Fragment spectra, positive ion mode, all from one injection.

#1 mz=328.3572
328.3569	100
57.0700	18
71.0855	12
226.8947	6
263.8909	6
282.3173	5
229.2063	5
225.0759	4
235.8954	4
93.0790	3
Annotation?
Ion formula probably C21H46NO+. This scan alone may not settle the call. RT 8.3 min.

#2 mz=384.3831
59.0493	100	C3H7O+
384.3826	39	C24H50NO2+ (precursor)
282.3153	14	C19H40N+
142.1227	8	C8H16NO+
366.3697	7
60.0444	7	C2H6NO+
298.3154	6
178.2285	5
178.0959	5
57.9645	5
Annotation?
Tentatively CCCCCCCCCCCCCCCCCCNCCCCCC(=O)O or a related isomer (C24H49NO2, [M+H]+). RT 8.6 min.
Candidates for C24H49NO2 [M+H]+, with the chance of each: CCCCCCCCCCCCCCCCCCNCCCCCC(=O)O (10%); other (90%)

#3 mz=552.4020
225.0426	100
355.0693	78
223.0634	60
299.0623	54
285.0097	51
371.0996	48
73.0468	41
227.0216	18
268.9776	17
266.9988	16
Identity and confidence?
Ion formula probably C28H59NO7P+. RT 8.9 min.

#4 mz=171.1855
100.1119	100	C6H14N+
72.0443	28
89.0709	22
55.0545	11	C4H7+
83.0854	8	C6H11+
72.0808	8	C4H10N+
142.1461	6
171.1858	5	C10H23N2+ (precursor)
Which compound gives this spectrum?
Ion C10H23N2+, likely [M+H]+ of C10H22N2; structure open. RT 9.0 min.

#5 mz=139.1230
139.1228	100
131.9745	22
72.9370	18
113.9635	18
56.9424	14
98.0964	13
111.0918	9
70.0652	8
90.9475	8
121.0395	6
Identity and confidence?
Composition C8H15N2+; not identified further. This scan alone may not settle the call. RT 9.4 min.

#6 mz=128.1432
128.1432	100	C8H18N+ (precursor)
111.0917	27
72.0807	25	C4H10N+
70.0652	20	C4H8N+
85.0759	13
100.1122	12	C6H14N+
55.0543	10	C4H7+
69.0697	6	C5H9+
86.0964	6	C5H12N+
83.0854	5	C6H11+
What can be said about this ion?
Ion C8H18N+, likely [M+H]+ of C8H17N; structure open. RT 10.0 min.

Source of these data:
Organism or sample type: Mus musculus
Instrument: Q Exactive
Preparation in this study: Tissue and feces homogenized in PBS, extracted with cold 70% methanol, diluted 1:1 with internal standard; C18 UPLC (12 min gradient), Q Exactive positive mode data-dependent MS/MS.
Run details: material: blood serum; extract: 70% methanol; genotype: Baat knockout
Dataset: BAAT knockout mouse metabolome
Accession: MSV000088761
